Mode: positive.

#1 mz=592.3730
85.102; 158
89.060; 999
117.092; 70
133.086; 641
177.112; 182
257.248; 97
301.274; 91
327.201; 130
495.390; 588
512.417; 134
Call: [M+NH4]+ of C26H54O11S; a weak lead is CCCCCCCCCCCCOCCOCCOCCOCCOCCOCCOCCOS(=O)(=O)O or something close to it. Confidence 0.57. tR 11.6 min.
Fragment ions: 85.102 C6H13+ | 89.060 C4H9O2+ | 117.092 C6H13O2+ | 177.112 C8H17O4+ | 257.248 C16H33O2+ | 495.390 C26H55O8+ loss of H3NO3S
Ranked candidates for C26H54O11S [M+NH4]+: CCCCCCCCCCCCOCCOCCOCCOCCOCCOCCOCCOS(=O)(=O)O 57% | other 43%

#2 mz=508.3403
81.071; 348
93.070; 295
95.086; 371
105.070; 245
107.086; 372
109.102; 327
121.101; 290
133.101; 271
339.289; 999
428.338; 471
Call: Small ions: 109.102 C8H13+, 107.086 C8H11+, 105.070 C8H9+, 95.086 C7H11+, 93.070 C7H9+, 81.071 C6H9+. Formula: undetermined. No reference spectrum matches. tR 10.4 min.

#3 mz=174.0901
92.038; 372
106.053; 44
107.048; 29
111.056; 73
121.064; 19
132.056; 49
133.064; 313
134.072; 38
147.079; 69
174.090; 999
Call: Precursor loses HCN to 147.079. Small ions: 134.072 C7H8N3+, 132.056 C7H6N3+. Formula: undetermined. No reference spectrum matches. tR 11.7 min.

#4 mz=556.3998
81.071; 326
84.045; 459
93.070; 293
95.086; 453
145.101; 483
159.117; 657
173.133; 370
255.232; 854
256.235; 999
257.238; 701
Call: Likely formula C34H53NO5 ([M+H]+, ion C34H54NO5+). Confidence 0.81. tR 11.0 min.
Fragment ions: 81.071 C6H9+ | 84.045 C4H6NO+ | 93.070 C7H9+ | 95.086 C7H11+ | 159.117 C12H15+ | 173.133 C13H17+

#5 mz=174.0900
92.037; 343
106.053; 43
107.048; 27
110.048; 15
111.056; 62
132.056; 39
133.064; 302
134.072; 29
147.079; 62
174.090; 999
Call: Precursor loses HCN to 147.079. Small ions: 134.072 C7H8N3+, 132.056 C7H6N3+. Formula: undetermined. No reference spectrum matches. tR 11.5 min.

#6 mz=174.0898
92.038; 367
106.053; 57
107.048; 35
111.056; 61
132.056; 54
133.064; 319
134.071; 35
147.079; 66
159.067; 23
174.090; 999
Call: Precursor loses HCN to 147.079. Small ions: 134.071 C7H8N3+, 132.056 C7H6N3+. Formula: undetermined. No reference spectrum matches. tR 11.8 min.

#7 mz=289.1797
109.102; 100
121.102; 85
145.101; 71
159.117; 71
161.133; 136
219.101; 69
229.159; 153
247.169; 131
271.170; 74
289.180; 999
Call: Likely formula C18H24O3 ([M+H]+, ion C18H25O3+). Confidence 0.78. tR 10.5 min.
Fragment ions: 109.102 C8H13+ loss of C10H12O3 | 159.117 C12H15+ loss of C6H10O3 | 161.133 C12H17+ loss of C6H8O3 | 219.101 C13H15O3+ loss of C5H10 | 229.159 C16H21O+ loss of C2H4O2 | 247.169 C16H23O2+ loss of C2H2O | 271.170 C18H23O2+ loss of H2O | 289.180 C18H25O3+ precursor

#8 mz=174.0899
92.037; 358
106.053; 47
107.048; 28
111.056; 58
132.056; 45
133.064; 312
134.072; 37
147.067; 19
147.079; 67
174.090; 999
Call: Precursor loses HCN to 147.079. Small ions: 147.067 C7H7N4+, 134.072 C7H8N3+, 132.056 C7H6N3+, 111.056 C5H7N2O+. Formula: undetermined. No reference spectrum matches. tR 11.9 min.

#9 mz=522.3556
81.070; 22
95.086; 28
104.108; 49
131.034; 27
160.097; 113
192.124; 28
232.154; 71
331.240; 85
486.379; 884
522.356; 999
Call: Small ions: 160.097 C7H14NO3+, 104.108 C5H14NO+. Formula: undetermined. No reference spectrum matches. tR 12.0 min.

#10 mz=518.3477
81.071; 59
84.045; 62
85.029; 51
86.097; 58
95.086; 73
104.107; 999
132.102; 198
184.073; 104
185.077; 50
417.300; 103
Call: Ion formula probably C30H48NO6+. Confidence 0.75. tR 10.7 min.
Fragment ions: 81.071 C6H9+ | 84.045 C4H6NO+ | 85.029 C4H5O2+ | 86.097 C5H12N+ | 95.086 C7H11+ | 104.107 C5H14NO+ | 132.102 C6H14NO2+ | 184.073 C9H12O4+•

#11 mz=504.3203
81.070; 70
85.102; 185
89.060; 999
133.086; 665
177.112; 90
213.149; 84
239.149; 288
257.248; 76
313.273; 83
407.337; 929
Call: Likely C12-alkyl-5-ethoxy-sulfate, CCCCCCCCCCCCOCCOCCOCCOCCOCCOS(=O)(=O)O or a close isomer (C22H46O9S, [M+NH4]+). Likely class: Organic sulfuric acids and derivatives. Confidence 0.72. tR 11.6 min.
Fragment ions: 81.070 C6H9+ | 85.102 C6H13+ | 89.060 C4H9O2+ | 177.112 C8H17O4+ | 213.149 C12H21O3+ | 239.149 C10H23O6+ | 257.248 C16H33O2+ | 407.337 C22H47O6+ loss of H3NO3S
Ranked candidates for C22H46O9S [M+NH4]+: C12-alkyl-5-ethoxy-sulfate, CCCCCCCCCCCCOCCOCCOCCOCCOCCOS(=O)(=O)O 72% | other 28%

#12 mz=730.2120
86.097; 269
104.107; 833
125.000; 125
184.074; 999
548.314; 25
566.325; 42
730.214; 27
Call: Small ions: 104.107 C5H14NO+, 86.097 C5H12N+. Formula: undetermined. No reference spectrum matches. tR 10.2 min.

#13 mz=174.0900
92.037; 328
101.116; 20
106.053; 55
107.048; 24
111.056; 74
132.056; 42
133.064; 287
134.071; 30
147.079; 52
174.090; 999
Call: Precursor loses HCN to 147.079. Small ions: 134.071 C7H8N3+, 132.056 C7H6N3+. Formula: undetermined. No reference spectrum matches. tR 11.1 min.

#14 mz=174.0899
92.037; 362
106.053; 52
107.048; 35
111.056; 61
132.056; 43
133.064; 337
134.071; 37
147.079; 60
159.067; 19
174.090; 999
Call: Precursor loses HCN to 147.079. Small ions: 159.067 C8H7N4+, 134.071 C7H8N3+, 132.056 C7H6N3+. Formula: undetermined. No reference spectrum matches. tR 11.2 min.

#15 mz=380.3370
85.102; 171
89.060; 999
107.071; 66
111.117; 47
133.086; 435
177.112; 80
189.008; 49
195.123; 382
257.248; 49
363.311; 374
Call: Likely 3,6,9,12-Tetraoxatetracosan-1-ol, CCCCCCCCCCCCOCCOCCOCCOCCO or a close isomer (C20H42O5, [M+NH4]+). Confidence 0.82. tR 11.4 min.
Fragment ions: 85.102 C6H13+ | 107.071 C4H11O3+ | 111.117 C8H15+ | 195.123 C8H19O5+ loss of C12H27N | 363.311 C20H43O5+ loss of NH3
Ranked candidates for C20H42O5 [M+NH4]+: 3,6,9,12-Tetraoxatetracosan-1-ol, CCCCCCCCCCCCOCCOCCOCCOCCO 82% | 2-[2-[2-[2-(3-methylundecoxy)ethoxy]ethoxy]ethoxy]ethanol, CCCCCCCCC(C)CCOCCOCCOCCOCCO 6% | other 12%

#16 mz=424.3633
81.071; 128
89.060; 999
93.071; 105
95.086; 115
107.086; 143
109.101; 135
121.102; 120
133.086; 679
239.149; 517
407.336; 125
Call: Likely Laureth-5, CCCCCCCCCCCCOCCOCCOCCOCCOCCO or a close isomer (C22H46O6, [M+NH4]+). This scan alone may not settle the call. Confidence 0.73. tR 10.8 min.
Fragment ions: 81.071 C6H9+ | 93.071 C7H9+ | 95.086 C7H11+ | 107.086 C8H11+ | 109.101 C8H13+ | 239.149 C10H23O6+ loss of C12H27N
Ranked candidates for C22H46O6 [M+NH4]+: Laureth-5, CCCCCCCCCCCCOCCOCCOCCOCCOCCO 25% | other 75%

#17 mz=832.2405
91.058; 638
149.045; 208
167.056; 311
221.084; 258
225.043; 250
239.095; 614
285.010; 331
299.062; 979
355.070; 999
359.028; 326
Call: Likely siloxane background ion. Confidence 0.95. tR 11.4 min.

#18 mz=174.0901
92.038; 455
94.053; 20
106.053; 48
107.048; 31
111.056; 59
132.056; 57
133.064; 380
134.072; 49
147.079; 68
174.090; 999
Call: Precursor loses HCN to 147.079. Small ions: 134.072 C7H8N3+, 132.056 C7H6N3+. Formula: undetermined. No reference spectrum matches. tR 12.0 min.

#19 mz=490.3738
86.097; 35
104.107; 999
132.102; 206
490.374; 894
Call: Likely LDGCC 16:0, CCCCCCCCCCCCCCCC(=O)OCC(O)COC(OCC[N+](C)(C)C)C(=O)[O-] or a close isomer (C26H51NO7, [M+H]+). Confidence 0.84. tR 10.3 min.
Fragment ions: 104.107 C5H14NO+ | 132.102 C6H14NO2+ | 490.374 C26H52NO7+ precursor
Ranked candidates for C26H51NO7 [M+H]+: LDGCC 16:0, CCCCCCCCCCCCCCCC(=O)OCC(O)COC(OCC[N+](C)(C)C)C(=O)[O-] 84% | other 16%

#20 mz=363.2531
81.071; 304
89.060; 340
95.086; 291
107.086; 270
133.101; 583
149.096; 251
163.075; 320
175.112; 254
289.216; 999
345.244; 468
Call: Likely formula C22H34O4 ([M+H]+, ion C22H35O4+). Confidence 0.85. tR 10.8 min.
Fragment ions: 81.071 C6H9+ | 95.086 C7H11+ | 107.086 C8H11+ | 149.096 C10H13O+ | 163.075 C10H11O2+ | 175.112 C12H15O+ loss of C10H20O3 | 289.216 C19H29O2+ loss of C3H6O2 | 345.244 C22H33O3+ loss of H2O

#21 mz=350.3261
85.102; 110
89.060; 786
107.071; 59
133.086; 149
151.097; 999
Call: [M+NH4]+ of C19H40O4; a weak lead is 2-[2-(2-tridecoxyethoxy)ethoxy]ethanol, CCCCCCCCCCCCCOCCOCCOCCO or something close to it. Confidence 0.50. tR 11.1 min.
Fragment ions: 85.102 C6H13+ | 107.071 C4H11O3+ | 151.097 C6H15O4+ loss of C13H29N
Ranked candidates for C19H40O4 [M+NH4]+: 2-[2-(2-tridecoxyethoxy)ethoxy]ethanol, CCCCCCCCCCCCCOCCOCCOCCO 50% | 2-[2-(2-tridecan-2-yloxyethoxy)ethoxy]ethanol, CCCCCCCCCCCC(C)OCCOCCOCCO 9% | other 41%

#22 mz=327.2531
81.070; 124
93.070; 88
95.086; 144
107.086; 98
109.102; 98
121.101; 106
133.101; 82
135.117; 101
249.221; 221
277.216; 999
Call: Likely formula C19H34O4 ([M+H]+, ion C19H35O4+). tR 10.7 min.

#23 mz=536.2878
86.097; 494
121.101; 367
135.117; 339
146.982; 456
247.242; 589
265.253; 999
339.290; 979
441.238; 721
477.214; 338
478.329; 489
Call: Small ions: 135.117 C10H15+, 86.097 C5H12N+. Formula: undetermined. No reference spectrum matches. tR 10.7 min.

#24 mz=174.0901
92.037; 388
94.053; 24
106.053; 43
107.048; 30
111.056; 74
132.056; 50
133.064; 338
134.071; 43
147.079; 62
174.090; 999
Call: Precursor loses HCN to 147.079. Small ions: 134.071 C7H8N3+, 132.056 C7H6N3+. Formula: undetermined. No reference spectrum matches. tR 11.4 min.

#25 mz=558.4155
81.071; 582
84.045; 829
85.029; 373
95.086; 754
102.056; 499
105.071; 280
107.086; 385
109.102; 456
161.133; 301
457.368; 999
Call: Composition C34H56NO5+; not identified further. Confidence 0.96. tR 11.7 min.
Fragment ions: 81.071 C6H9+ | 84.045 C4H6NO+ | 85.029 C4H5O2+ | 95.086 C7H11+ | 102.056 C4H8NO2+ | 105.071 C8H9+ | 107.086 C8H11+ | 109.102 C8H13+ | 161.133 C12H17+

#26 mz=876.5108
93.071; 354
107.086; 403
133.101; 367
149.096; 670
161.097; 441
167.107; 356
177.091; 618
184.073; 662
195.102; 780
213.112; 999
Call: Small ions: 149.096 C10H13O+, 107.086 C8H11+, 93.071 C7H9+. Formula: undetermined. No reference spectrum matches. tR 10.5 min.

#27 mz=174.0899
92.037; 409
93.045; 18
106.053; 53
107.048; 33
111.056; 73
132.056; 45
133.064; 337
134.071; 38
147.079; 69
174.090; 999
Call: Precursor loses HCN to 147.079. Small ions: 134.071 C7H8N3+, 132.056 C7H6N3+. Formula: undetermined. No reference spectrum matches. tR 11.3 min.

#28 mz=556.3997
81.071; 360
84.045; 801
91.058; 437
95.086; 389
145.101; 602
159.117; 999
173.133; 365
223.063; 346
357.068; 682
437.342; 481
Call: Likely formula C34H53NO5 ([M+H]+, ion C34H54NO5+). Confidence 0.82. tR 11.1 min.
Fragment ions: 81.071 C6H9+ | 84.045 C4H6NO+ | 95.086 C7H11+ | 159.117 C12H15+ | 173.133 C13H17+ | 223.063 C14H9NO2+• | 437.342 C30H45O2+ loss of C4H9NO3

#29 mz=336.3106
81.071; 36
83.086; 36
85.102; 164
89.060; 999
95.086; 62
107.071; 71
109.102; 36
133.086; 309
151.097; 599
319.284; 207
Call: Likely Triethylene Glycol Monododecyl Ether, CCCCCCCCCCCCOCCOCCOCCO or a close isomer (C18H38O4, [M+NH4]+). Likely class: Organooxygen compounds. Confidence 0.72. tR 11.2 min.
Fragment ions: 85.102 C6H13+ | 95.086 C7H11+ | 107.071 C4H11O3+ | 151.097 C6H15O4+ loss of C12H27N
Ranked candidates for C18H38O4 [M+NH4]+: Triethylene Glycol Monododecyl Ether, CCCCCCCCCCCCOCCOCCOCCO 72% | 2-[2-[2-(10-methylundecoxy)ethoxy]ethoxy]ethanol, CC(C)CCCCCCCCCOCCOCCOCCO 6% | 2-[2-[2-(3-methylundecoxy)ethoxy]ethoxy]ethanol, CCCCCCCCC(C)CCOCCOCCOCCO 5% | 2-[2-[2-(9-methylundecoxy)ethoxy]ethoxy]ethanol, CCC(C)CCCCCCCCOCCOCCOCCO 4% | 2-[2-[2-(5-methylundecoxy)ethoxy]ethoxy]ethanol, CCCCCCC(C)CCCCOCCOCCOCCO 3% | other 10%

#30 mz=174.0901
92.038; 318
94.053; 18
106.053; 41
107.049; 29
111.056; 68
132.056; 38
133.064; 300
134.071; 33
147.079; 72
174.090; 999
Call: Precursor loses HCN to 147.079. Small ions: 134.071 C7H8N3+, 132.056 C7H6N3+. Formula: undetermined. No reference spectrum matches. tR 12.0 min.

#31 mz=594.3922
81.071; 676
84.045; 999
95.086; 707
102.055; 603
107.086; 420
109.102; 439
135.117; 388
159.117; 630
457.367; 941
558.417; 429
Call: Precursor loses HCl to 558.417. Small ions: 159.117 C12H15+, 135.117 C10H15+, 109.102 C8H13+, 107.086 C8H11+, 102.055 C4H8NO2+, 95.086 C7H11+, 84.045 C4H6NO+, 81.071 C6H9+. Formula: undetermined. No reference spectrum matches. tR 11.3 min.

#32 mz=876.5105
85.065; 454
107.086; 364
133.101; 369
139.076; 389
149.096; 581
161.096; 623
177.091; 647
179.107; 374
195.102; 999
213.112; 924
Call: [M+NH4]+ of C47H70O14; a weak lead is CC1=CC(C)CC2(C)CCC(O2)C23CCC(C)(CC(O2)C2OC(C)(CC2=O)C2OC4(CCCC(O4)C(C)C(=O)OC4CC(C5(O)OCCC(C)C5O)OC4C=C1)CCC2O)O3 or something close to it. Confidence 0.51. tR 10.6 min.
Fragment ions: 85.065 C5H9O+ | 107.086 C8H11+ | 139.076 C8H11O2+ | 149.096 C10H13O+ | 161.096 C11H13O+ | 177.091 C11H13O2+ | 179.107 C11H15O2+ | 195.102 C11H15O3+

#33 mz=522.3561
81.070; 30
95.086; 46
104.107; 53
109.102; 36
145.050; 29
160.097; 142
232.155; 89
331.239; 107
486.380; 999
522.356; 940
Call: Small ions: 160.097 C7H14NO3+, 104.107 C5H14NO+. Formula: undetermined. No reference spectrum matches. tR 11.9 min.

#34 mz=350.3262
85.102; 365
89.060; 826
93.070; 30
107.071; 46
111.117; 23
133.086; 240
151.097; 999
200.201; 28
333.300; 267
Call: [M+NH4]+ of C19H40O4; a weak lead is 2-[2-(2-tridecoxyethoxy)ethoxy]ethanol, CCCCCCCCCCCCCOCCOCCOCCO or something close to it. Likely class: Organooxygen compounds. Confidence 0.57. tR 10.9 min.
Fragment ions: 85.102 C6H13+ | 107.071 C4H11O3+ | 151.097 C6H15O4+ loss of C13H29N | 333.300 C19H41O4+ loss of NH3
Ranked candidates for C19H40O4 [M+NH4]+: 2-[2-(2-tridecoxyethoxy)ethoxy]ethanol, CCCCCCCCCCCCCOCCOCCOCCO 57% | other 43%

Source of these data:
Source given for the study: environmental samples
Instrument: Q Exactive
Preparation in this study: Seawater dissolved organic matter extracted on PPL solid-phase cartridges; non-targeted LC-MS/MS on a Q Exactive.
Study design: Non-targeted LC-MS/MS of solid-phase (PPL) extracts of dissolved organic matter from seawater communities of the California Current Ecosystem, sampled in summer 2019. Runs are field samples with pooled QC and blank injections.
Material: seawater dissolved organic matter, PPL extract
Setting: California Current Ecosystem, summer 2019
Extract: PPL solid-phase extraction
Data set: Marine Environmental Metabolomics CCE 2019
